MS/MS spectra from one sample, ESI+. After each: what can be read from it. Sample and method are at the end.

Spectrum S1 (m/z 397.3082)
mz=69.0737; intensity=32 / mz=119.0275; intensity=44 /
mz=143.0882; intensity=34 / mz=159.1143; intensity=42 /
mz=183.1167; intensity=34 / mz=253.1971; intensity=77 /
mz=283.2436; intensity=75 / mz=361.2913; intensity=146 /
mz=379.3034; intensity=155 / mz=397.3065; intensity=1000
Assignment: No confident match or formula. RT = 1.4 min

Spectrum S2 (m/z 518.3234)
mz=146.9801; intensity=60 / mz=159.0640; intensity=61 /
mz=239.2334; intensity=7 / mz=313.2722; intensity=104; id=C19H37O3+ /
mz=381.2982; intensity=118 / mz=441.3204; intensity=43 /
mz=459.2472; intensity=296; id=C21H41NaO7P+ (C3H9N lost) / mz=483.3687; intensity=13 /
mz=501.3425; intensity=30 / mz=518.3229; intensity=1000; id=precursor
Assignment: Likely the lipid LPC 16:0 (C24H50NO7P, [M+Na]+). (p = 0.76). RT = 1.4 min

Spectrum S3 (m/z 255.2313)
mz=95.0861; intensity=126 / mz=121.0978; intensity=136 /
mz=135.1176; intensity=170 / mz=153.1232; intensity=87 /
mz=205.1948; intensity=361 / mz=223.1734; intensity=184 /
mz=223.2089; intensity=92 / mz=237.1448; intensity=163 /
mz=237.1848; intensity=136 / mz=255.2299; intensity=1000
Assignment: Small ions: 95.0861 C7H11+. RT = 1.4 min

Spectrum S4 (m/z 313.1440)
mz=91.0539; intensity=728; id=C7H7+ / mz=149.0226; intensity=1000; id=C8H5O3+ (C11H16O lost) /
mz=205.0866; intensity=322; id=C12H13O3+ (C7H8O lost) / mz=239.0718; intensity=45 /
mz=271.9434; intensity=27 / mz=281.2235; intensity=34 /
mz=295.2242; intensity=24 / mz=295.2595; intensity=25 /
mz=313.1445; intensity=524; id=precursor
Assignment: [M+H]+ of C19H20O4; probably Benzyl butyl phthalate, CCCCOC(=O)c1ccccc1C(=O)OCc1ccccc1 or a near isomer. Likely class: Benzene and substituted derivatives. (p = 0.81). RT = 1.4 min.
Candidates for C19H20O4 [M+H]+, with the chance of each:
- 45% Benzyl butyl phthalate, CCCCOC(=O)c1ccccc1C(=O)OCc1ccccc1
- 55% something else

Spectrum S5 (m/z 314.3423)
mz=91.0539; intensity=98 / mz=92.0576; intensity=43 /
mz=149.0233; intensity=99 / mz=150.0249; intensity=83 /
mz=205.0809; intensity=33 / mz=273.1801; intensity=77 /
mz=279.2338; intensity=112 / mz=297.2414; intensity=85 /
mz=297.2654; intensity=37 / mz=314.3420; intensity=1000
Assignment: Small ions: 91.0539 C7H7+. Possible markers: 91.0539 (benzyl or tropylium). RT = 1.4 min

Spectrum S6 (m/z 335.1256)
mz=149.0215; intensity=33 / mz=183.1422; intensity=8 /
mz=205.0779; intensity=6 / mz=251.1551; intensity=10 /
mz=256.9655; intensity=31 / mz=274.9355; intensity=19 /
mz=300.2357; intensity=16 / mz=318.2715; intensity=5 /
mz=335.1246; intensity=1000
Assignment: Best ion formula, uncertain: C19H20NaO4+. RT = 1.4 min

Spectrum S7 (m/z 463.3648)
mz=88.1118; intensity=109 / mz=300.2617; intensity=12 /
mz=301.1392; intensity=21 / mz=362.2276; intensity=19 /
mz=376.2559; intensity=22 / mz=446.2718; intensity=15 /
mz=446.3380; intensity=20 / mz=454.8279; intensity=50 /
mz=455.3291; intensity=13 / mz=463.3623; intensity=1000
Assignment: Neutral losses: NH3 to 446.3380. Small ions: 88.1118 C5H14N+. RT = 1.4 min

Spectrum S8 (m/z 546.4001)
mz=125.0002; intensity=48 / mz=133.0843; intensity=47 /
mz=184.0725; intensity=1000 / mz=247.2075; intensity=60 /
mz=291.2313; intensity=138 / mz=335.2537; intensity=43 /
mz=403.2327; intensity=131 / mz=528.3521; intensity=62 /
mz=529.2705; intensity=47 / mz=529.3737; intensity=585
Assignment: Neutral losses: NH3 to 529.3737. RT = 1.4 min

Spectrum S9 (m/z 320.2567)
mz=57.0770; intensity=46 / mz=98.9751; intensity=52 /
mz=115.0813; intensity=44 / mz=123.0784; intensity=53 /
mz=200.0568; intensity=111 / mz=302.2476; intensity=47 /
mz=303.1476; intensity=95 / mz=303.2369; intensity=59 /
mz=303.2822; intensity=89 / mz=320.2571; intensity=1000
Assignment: Best ion formula, uncertain: C20H34NO2+. This scan alone may not settle the call. RT = 1.4 min

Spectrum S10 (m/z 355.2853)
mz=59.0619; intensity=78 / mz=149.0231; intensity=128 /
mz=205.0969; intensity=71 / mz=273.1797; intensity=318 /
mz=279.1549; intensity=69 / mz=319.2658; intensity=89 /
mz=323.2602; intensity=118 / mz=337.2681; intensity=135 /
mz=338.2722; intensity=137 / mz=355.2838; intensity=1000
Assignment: No annotation. RT = 1.5 min

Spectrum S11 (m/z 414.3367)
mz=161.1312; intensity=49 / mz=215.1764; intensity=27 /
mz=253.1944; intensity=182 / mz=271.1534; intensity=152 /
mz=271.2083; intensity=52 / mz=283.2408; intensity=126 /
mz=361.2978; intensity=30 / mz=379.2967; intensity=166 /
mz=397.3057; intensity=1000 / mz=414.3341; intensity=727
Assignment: Best ion formula, uncertain: C27H44NO2+. This ion alone may not settle the call. RT = 1.5 min

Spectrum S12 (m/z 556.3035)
mz=184.0745; intensity=59 / mz=185.0760; intensity=38 /
mz=371.2313; intensity=170 / mz=415.2853; intensity=1000; id=C26H39O4+ (C2H8NO4P lost) /
mz=497.3349; intensity=72 / mz=497.3542; intensity=45 /
mz=498.3447; intensity=572 / mz=526.3116; intensity=38 /
mz=539.4152; intensity=59 / mz=556.3068; intensity=677; id=precursor
Assignment: Best ion formula, uncertain: C28H47NO8P+. Likely class: Glycerophospholipids. (p = 0.75). RT = 1.5 min

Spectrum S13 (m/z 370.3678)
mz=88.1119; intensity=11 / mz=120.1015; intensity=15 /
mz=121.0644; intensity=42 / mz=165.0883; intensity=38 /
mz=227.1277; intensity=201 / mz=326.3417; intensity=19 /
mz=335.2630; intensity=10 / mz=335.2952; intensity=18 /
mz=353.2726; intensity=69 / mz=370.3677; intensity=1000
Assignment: Best ion formula, uncertain: C23H48NO2+. RT = 1.5 min

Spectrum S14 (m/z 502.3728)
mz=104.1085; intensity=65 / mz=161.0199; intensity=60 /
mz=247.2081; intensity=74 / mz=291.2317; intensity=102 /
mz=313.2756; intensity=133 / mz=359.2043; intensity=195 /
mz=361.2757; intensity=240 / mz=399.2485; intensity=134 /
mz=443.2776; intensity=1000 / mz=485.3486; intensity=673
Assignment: Best ion formula, uncertain: C27H52NO7+. This scan alone may not settle the call. RT = 1.5 min

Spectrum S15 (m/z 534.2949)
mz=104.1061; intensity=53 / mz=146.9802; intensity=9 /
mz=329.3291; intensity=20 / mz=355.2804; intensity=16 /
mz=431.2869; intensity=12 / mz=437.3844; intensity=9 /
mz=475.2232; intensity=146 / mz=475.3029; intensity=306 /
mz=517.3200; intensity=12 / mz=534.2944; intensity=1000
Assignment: Best ion formula, uncertain: C24H50KNO7P+. This ion alone may not settle the call. RT = 1.6 min

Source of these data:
Source: Mus musculus
Sample metadata: material: macrophages; genotype: RAGE knockout; method: QTOF positive mode; treatment: palmitate + oleate
Title: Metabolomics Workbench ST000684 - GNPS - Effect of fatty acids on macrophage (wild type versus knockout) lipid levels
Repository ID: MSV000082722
